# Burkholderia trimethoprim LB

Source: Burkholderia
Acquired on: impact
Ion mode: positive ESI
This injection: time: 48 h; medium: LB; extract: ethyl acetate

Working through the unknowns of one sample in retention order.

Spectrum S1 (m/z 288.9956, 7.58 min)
155.0607,7.4 <C10H7N2+>
156.0678,16.0 <C10H8N2+•>
164.0923,7.0
190.0288,55.9 <C10H7ClN2+•>
191.0359,62.3 <C10H8ClN2+ loss of CH3ClOS>
192.0274,17.1
193.0343,11.3
214.0868,17.7
222.9814,4.7 <C10H5Cl2N2+ loss of CH6OS>
226.0055,100.0 <C10H8Cl2N2+•>
227.0081,11.3
228.0029,46.3
235.0117,6.1
248.1390,16.4
C11H11Cl2N2OS+; most likely C11H10Cl2N2OS as [M+H]+. No structure assigned.

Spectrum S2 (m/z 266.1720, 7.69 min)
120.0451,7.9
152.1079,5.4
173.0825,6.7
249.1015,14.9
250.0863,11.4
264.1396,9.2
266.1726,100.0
The ion is C13H25NNaO3+. This ion alone may not settle the call.

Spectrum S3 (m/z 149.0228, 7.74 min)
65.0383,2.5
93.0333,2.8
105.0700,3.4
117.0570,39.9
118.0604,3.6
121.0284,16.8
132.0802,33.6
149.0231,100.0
The ion is C8H5O3+. This scan alone may not settle the call.

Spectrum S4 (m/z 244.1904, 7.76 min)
95.0852,7.1 <C7H11+>
100.0755,100.0 <C5H10NO+>
101.0789,5.5
102.0544,24.8 <C4H8NO2+>
118.0858,9.0 <C5H12NO2+>
120.0653,15.1 <C4H10NO3+>
120.0804,11.8 <C8H10N+>
127.1110,5.3 <C8H15O+>
154.0741,5.7
180.1736,6.7 <C12H22N+ loss of CH2O2 + H2O>
198.1855,6.2 <C12H24NO+ loss of CH2O2>
208.1690,16.6 <C13H22NO+ loss of 2 H2O>
226.1799,85.4 <C13H24NO2+ loss of H2O>
227.1830,13.0
C13H26NO3+; most likely C13H25NO3 as [M+H]+. No structure assigned. This scan alone may not settle the call.

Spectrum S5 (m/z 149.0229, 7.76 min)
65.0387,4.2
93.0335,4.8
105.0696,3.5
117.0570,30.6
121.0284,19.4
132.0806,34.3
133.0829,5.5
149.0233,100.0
The ion is C8H5O3+. This scan alone may not settle the call.

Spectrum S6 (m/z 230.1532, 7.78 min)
121.0645,0.9
130.0647,2.6 <C9H8N+>
144.0806,9.7 <C10H10N+ loss of C5H10O>
145.0865,2.5
159.0676,1.2
160.0758,1.0
172.0758,1.5
173.0833,45.4 <C11H11NO+•>
174.0875,5.8
186.0914,3.6 <C12H12NO+ loss of C3H8>
187.0979,1.6
228.1393,1.0
230.1537,100.0 <C15H20NO+ (precursor)>
[M+H]+ of C15H19NO; best candidate, uncertain: 3-Methyl-2-pentyl-1H-quinolin-4-one, CCCCCc1[nH]c2ccccc2c(=O)c1C.
Possible structures for C15H19NO [M+H]+ (probability): 3-Methyl-2-pentyl-1H-quinolin-4-one, CCCCCc1[nH]c2ccccc2c(=O)c1C: 61%; 1-Methyl-2-pentyl-4(1H)-quinolinone, CCCCCc1cc(=O)c2ccccc2n1C: 4%; 2-methyl-3-pentyl-1H-quinolin-4-one, CCCCCc1c(C)[nH]c2ccccc2c1=O: 4%; other: 31%

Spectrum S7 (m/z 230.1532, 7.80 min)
130.0648,2.6 <C9H8N+>
144.0805,10.5 <C10H10N+ loss of C5H10O>
145.0868,2.8
172.0752,1.8
173.0832,47.2 <C11H11NO+•>
174.0872,6.7
186.0912,3.7 <C12H12NO+ loss of C3H8>
187.0978,1.5
230.1536,100.0 <C15H20NO+ (precursor)>
[M+H]+ of C15H19NO; best candidate, uncertain: 3-Methyl-2-pentyl-1H-quinolin-4-one, CCCCCc1[nH]c2ccccc2c(=O)c1C.
Possible structures for C15H19NO [M+H]+ (probability): 3-Methyl-2-pentyl-1H-quinolin-4-one, CCCCCc1[nH]c2ccccc2c(=O)c1C: 62%; 1-Methyl-2-pentyl-4(1H)-quinolinone, CCCCCc1cc(=O)c2ccccc2n1C: 4%; 2-methyl-3-pentyl-1H-quinolin-4-one, CCCCCc1c(C)[nH]c2ccccc2c1=O: 4%; other: 30%

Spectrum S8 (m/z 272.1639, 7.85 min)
156.0681,19.8
164.0255,14.0
166.0232,14.1
173.0833,59.2 <C11H11NO+•>
174.0903,30.1 <C11H12NO+ loss of C6H10O>
184.0755,13.5 <C12H10NO+ loss of C5H12O>
186.0912,35.3 <C12H12NO+ loss of C5H10O>
197.0831,13.6 <C13H11NO+•>
198.0904,12.8 <C13H12NO+ loss of C4H10O>
202.0867,15.5 <C12H12NO2+ loss of C5H10>
229.0099,34.0
254.1532,19.1 <C17H20NO+ loss of H2O>
270.1479,62.3
272.1639,100.0 <C17H22NO2+ (precursor)>
C17H22NO2+; most likely C17H21NO2 as [M+H]+. No structure assigned. Likely class: Quinolines and derivatives.
Possible structures for C17H21NO2 [M+H]+ (probability): HMHQ-N-oxide:db, CCCCC=CCc1c(C)c(O)c2ccccc2[n+]1[O-]: 10%; CCCCC1OC1Cc1[nH]c2ccccc2c(=O)c1C (in silico): 3%; other: 87%

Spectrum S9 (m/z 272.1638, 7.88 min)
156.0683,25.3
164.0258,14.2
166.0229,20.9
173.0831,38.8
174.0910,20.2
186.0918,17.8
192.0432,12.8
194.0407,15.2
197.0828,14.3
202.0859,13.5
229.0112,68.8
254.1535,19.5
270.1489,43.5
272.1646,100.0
The ion is C17H22NO2+. This scan alone may not settle the call.

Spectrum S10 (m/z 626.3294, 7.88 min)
70.0653,19.3 <C4H8N+>
116.0704,14.5 <C5H10NO2+>
183.1491,55.6 <C10H19N2O+>
188.0453,12.5 <C9H6N3O2+>
211.1437,27.6 <C11H19N2O2+>
229.1545,14.4 <C11H21N2O3+>
273.1350,100.0 <C14H17N4O2+>
274.1369,17.7
301.1294,26.9
326.2074,50.0
327.2103,11.4
398.1829,16.6 <C20H24N5O4+>
511.2664,23.2
626.3300,16.5 <C31H44N7O7+ (precursor)>
C31H44N7O7+; most likely C31H43N7O7 as [M+H]+. No structure assigned.

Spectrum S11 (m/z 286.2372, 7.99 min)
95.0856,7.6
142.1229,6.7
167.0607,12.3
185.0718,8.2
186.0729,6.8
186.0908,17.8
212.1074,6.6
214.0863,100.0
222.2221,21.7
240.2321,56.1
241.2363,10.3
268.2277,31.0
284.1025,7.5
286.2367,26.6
Neutral losses: H2O to 268.2277, CH2O2 to 240.2321, CH2O2 + H2O to 222.2221. Small ions: 142.1229 C8H16NO+, 95.0856 C7H11+.

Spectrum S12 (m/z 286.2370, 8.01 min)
79.0541,7.1 <C6H7+>
81.0696,11.9 <C6H9+>
95.0853,14.2 <C7H11+>
142.1226,10.5 <C8H16NO+>
167.0603,9.0
186.0913,17.5
188.1273,8.8 <C9H18NO3+ loss of C7H14>
196.0748,7.4
214.0859,100.0
222.2216,28.1 <C15H28N+ loss of CH2O2 + H2O>
240.2319,65.7 <C15H30NO+ loss of CH2O2>
241.2349,11.8
268.2271,33.5 <C16H30NO2+ loss of H2O>
286.2378,28.6 <C16H32NO3+ (precursor)>
C16H32NO3+; most likely C16H31NO3 as [M+H]+. No structure assigned.

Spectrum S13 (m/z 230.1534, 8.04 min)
86.0055,4.9
130.0648,2.7 <C9H8N+>
144.0440,19.1 <C9H6NO+ loss of C6H14>
144.0803,11.6 <C10H10N+ loss of C5H10O>
145.0874,2.5
173.0835,47.1 <C11H11NO+•>
174.0872,8.2
184.0756,10.4
184.1116,4.4 <C13H14N+ loss of C2H6O>
186.0903,3.6 <C12H12NO+ loss of C3H8>
187.0998,2.6
212.1070,12.9
228.1381,6.3
230.1539,100.0 <C15H20NO+ (precursor)>
[M+H]+ of C15H19NO; best candidate, uncertain: 3-Methyl-2-pentyl-1H-quinolin-4-one, CCCCCc1[nH]c2ccccc2c(=O)c1C. Likely class: Quinolines and derivatives.
Possible structures for C15H19NO [M+H]+ (probability): 3-Methyl-2-pentyl-1H-quinolin-4-one, CCCCCc1[nH]c2ccccc2c(=O)c1C: 55%; 2-methyl-3-pentyl-1H-quinolin-4-one, CCCCCc1c(C)[nH]c2ccccc2c1=O: 12%; 4-methoxy-2-pentylquinoline, CCCCCc1cc(OC)c2ccccc2n1: 5%; 1-Methyl-2-pentyl-4(1H)-quinolinone, CCCCCc1cc(=O)c2ccccc2n1C: 4%; other: 24%

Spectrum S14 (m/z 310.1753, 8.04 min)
119.0487,5.4 <C8H7O+>
123.0446,6.7 <C7H7O2+>
136.0755,38.1 <C8H10NO+>
137.1070,9.1 <C8H13N2+>
146.0233,7.1
165.0557,10.8
165.1023,32.5 <C9H13N2O+>
182.0807,39.7 <C9H12NO3+>
192.0758,25.4 <C9H10N3O2+>
193.0974,37.3 <C10H13N2O2+>
194.0993,7.1
264.1700,32.0 <C14H22N3O2+ loss of CH2O2>
310.1752,100.0 <C15H24N3O4+ (precursor)>
C15H24N3O4+; most likely C15H23N3O4 as [M+H]+. No structure assigned. This scan alone may not settle the call.

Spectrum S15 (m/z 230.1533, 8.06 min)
86.0059,7.0
116.0490,3.5 <C8H6N+>
127.1114,5.0 <C8H15O+>
130.0643,3.5 <C9H8N+>
144.0441,35.1 <C9H6NO+ loss of C6H14>
144.0800,9.4 <C10H10N+ loss of C5H10O>
145.0477,3.9
173.0833,47.4 <C11H11NO+•>
174.0874,7.7
184.0754,9.7
186.0918,3.8 <C12H12NO+ loss of C3H8>
212.1064,5.5
228.1378,10.6
230.1537,100.0 <C15H20NO+ (precursor)>
[M+H]+ of C15H19NO; best candidate, uncertain: 3-Methyl-2-pentyl-1H-quinolin-4-one, CCCCCc1[nH]c2ccccc2c(=O)c1C. Likely class: Quinolines and derivatives.
Possible structures for C15H19NO [M+H]+ (probability): 3-Methyl-2-pentyl-1H-quinolin-4-one, CCCCCc1[nH]c2ccccc2c(=O)c1C: 55%; 2-methyl-3-pentyl-1H-quinolin-4-one, CCCCCc1c(C)[nH]c2ccccc2c1=O: 12%; 4-methoxy-2-pentylquinoline, CCCCCc1cc(OC)c2ccccc2n1: 5%; 1-Methyl-2-pentyl-4(1H)-quinolinone, CCCCCc1cc(=O)c2ccccc2n1C: 4%; other: 24%

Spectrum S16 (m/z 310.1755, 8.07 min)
119.0483,9.6 <C8H7O+>
123.0427,5.7 <C5H5N3O+•>
136.0757,34.7 <C8H10NO+>
137.0759,5.7
137.1075,9.3 <C8H13N2+>
165.0564,13.0 <C12H7N+•>
165.1019,27.3 <C9H13N2O+>
182.0810,39.6 <C9H12NO3+>
183.0837,6.6
192.0766,21.8 <C9H10N3O2+>
193.0973,37.7 <C10H13N2O2+>
264.1708,29.8 <C14H22N3O2+ loss of CH2O2>
265.1725,4.8
310.1761,100.0 <C15H24N3O4+ (precursor)>
C15H24N3O4+; most likely C15H23N3O4 as [M+H]+. No structure assigned. Likely class: Carboxylic acids and derivatives. This scan alone may not settle the call.

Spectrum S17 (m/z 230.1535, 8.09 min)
86.0056,14.6
116.0499,6.8 <C8H6N+>
127.1116,10.3 <C8H15O+>
144.0440,75.7 <C9H6NO+ loss of C6H14>
144.0807,7.9 <C10H10N+ loss of C5H10O>
145.0474,8.1
173.0831,43.6 <C11H11NO+•>
174.0884,6.7
184.0743,5.2
186.0920,3.7 <C12H12NO+ loss of C3H8>
195.1367,3.3
212.1057,3.4
228.1376,9.7
230.1535,100.0 <C15H20NO+ (precursor)>
[M+H]+ of C15H19NO; best candidate, uncertain: 3-Methyl-2-pentyl-1H-quinolin-4-one, CCCCCc1[nH]c2ccccc2c(=O)c1C. Likely class: Quinolines and derivatives.
Possible structures for C15H19NO [M+H]+ (probability): 3-Methyl-2-pentyl-1H-quinolin-4-one, CCCCCc1[nH]c2ccccc2c(=O)c1C: 53%; 2-methyl-3-pentyl-1H-quinolin-4-one, CCCCCc1c(C)[nH]c2ccccc2c1=O: 12%; 4-methoxy-2-pentylquinoline, CCCCCc1cc(OC)c2ccccc2n1: 5%; 1-Methyl-2-pentyl-4(1H)-quinolinone, CCCCCc1cc(=O)c2ccccc2n1C: 4%; other: 26%

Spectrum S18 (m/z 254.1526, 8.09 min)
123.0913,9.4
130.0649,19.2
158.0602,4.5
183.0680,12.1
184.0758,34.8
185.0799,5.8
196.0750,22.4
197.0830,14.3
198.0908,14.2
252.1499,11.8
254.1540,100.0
Candidate ion formulas, none certain: C17H20NO+, score 0.58. The first would be C17H19NO as [M+H]+. Under C17H20NO+: fragments: 198.0908 C13H12NO+, 196.0750 C13H10NO+, 184.0758 C12H10NO+, 158.0602 C10H8NO+, 130.0649 C9H8N+. Neutral losses: C4H8 to 198.0908.

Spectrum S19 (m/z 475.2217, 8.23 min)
256.1687,6.4 <C17H22NO+>
327.1126,3.0 <C21H15N2O2+>
329.1281,7.0 <C21H17N2O2+>
387.2072,5.8 <C25H27N2O2+ loss of C3H4O3>
389.2222,8.5 <C25H29N2O2+ loss of C3H2O3>
431.2356,3.8
433.2133,10.1 <C26H29N2O4+ loss of C2H2O>
457.2125,30.1 <C28H29N2O4+ loss of H2O>
458.2150,8.3
475.2217,100.0 <C28H31N2O5+ (precursor)>
Ion formula probably C28H31N2O5+.

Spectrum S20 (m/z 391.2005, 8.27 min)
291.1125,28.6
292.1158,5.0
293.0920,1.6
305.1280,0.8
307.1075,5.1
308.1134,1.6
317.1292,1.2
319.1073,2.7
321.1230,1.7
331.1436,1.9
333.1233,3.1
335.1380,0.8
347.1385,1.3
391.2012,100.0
Candidate ion formulas, none certain: C24H27N2O3+, score 0.50; C20H33NaO4P+, score 0.09.

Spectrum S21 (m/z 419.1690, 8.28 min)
91.0537,7.0 <C7H7+>
119.0490,100.0 <C8H7O+>
120.0517,7.2
146.0350,7.5
175.0622,5.5
231.1231,8.5 <C11H19O5+>
261.0756,6.5 <C14H13O5+>
265.1070,9.8 <C14H17O5+>
283.1164,6.6 <C14H19O6+>
373.2293,6.1
417.2166,16.9
C22H27O8+; most likely C22H26O8 as [M+H]+. No structure assigned.

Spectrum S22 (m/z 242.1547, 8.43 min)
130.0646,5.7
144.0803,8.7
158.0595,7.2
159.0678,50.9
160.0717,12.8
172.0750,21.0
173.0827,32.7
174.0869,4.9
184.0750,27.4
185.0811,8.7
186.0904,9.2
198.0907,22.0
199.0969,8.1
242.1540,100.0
Candidate ion formulas, none certain: C16H20NO+, score 0.70. The first would be C16H19NO as [M+H]+. Under C16H20NO+: fragment formulas: 198.0907 C13H12NO+, 186.0904 C12H12NO+, 184.0750 C12H10NO+, 172.0750 C11H10NO+, 158.0595 C10H8NO+, 144.0803 C10H10N+, 130.0646 C9H8N+.

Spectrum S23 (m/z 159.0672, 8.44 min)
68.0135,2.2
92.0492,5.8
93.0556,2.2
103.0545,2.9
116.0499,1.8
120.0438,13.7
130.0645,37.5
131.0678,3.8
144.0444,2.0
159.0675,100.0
Small ions: 130.0645 C9H8N+, 103.0545 C8H7+, 92.0492 C6H6N+.

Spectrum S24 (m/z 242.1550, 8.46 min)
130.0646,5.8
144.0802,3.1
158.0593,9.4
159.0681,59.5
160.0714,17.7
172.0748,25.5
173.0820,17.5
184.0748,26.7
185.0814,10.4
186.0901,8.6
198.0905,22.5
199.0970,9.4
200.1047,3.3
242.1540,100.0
Candidate ion formulas, none certain: C16H20NO+, score 0.56. The first would be C16H19NO as [M+H]+. Under C16H20NO+: assigned ions: 198.0905 C13H12NO+, 184.0748 C12H10NO+, 172.0748 C11H10NO+, 158.0593 C10H8NO+, 144.0802 C10H10N+, 130.0646 C9H8N+.

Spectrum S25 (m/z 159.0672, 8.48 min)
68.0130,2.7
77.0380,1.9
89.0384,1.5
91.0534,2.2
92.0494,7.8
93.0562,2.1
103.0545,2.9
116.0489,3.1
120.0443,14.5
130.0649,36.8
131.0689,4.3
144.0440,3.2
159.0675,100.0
Small ions: 130.0649 C9H8N+, 116.0489 C8H6N+, 103.0545 C8H7+, 92.0494 C6H6N+, 91.0534 C7H7+.

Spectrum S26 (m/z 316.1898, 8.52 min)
173.0835,15.2 <C11H11NO+•>
184.0749,7.0 <C12H10NO+>
186.0918,5.4 <C12H12NO+>
199.0977,5.3
200.1067,22.0 <C13H14NO+>
228.1016,100.0 <C14H14NO2+ loss of C5H12O>
229.1043,14.9
316.1904,44.1 <C19H26NO3+ (precursor)>
C19H26NO3+; most likely C19H25NO3 as [M+H]+. No structure assigned.

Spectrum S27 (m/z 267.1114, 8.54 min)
92.0498,6.6 <C6H6N+>
130.0645,5.2 <C9H8N+>
168.0795,6.8
181.0762,5.4 <C12H9N2+ loss of C4H6O2>
191.1188,6.3
195.0916,32.8 <C13H11N2+ loss of C3H4O2>
196.0748,13.4 <C13H10NO+ loss of C3H5NO>
221.0701,4.4 <C14H9N2O+ loss of C2H6O>
223.0856,8.5 <C14H11N2O+ loss of C2H4O>
238.0728,5.5 <C14H10N2O2+•>
239.0811,18.8 <C14H11N2O2+ loss of C2H4>
241.0969,12.1 <C14H13N2O2+ loss of C2H2>
251.0809,15.6 <C15H11N2O2+ loss of CH4>
267.1124,100.0 <C16H15N2O2+ (precursor)>
C16H15N2O2+; most likely C16H14N2O2 as [M+H]+. No structure assigned.

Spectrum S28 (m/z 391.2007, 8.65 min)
291.1134,24.0 <C18H15N2O2+>
293.0925,6.6 <C17H13N2O3+ loss of C7H14>
307.1087,5.3 <C18H15N2O3+ loss of C6H12>
391.2013,100.0 <C24H27N2O3+ (precursor)>
Ion formula probably C24H27N2O3+.

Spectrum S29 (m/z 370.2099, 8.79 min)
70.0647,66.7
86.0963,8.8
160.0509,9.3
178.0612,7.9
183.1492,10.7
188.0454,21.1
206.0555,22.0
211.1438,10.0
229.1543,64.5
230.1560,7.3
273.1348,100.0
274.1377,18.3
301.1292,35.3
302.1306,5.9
Small ions: 86.0963 C5H12N+, 70.0647 C4H8N+.
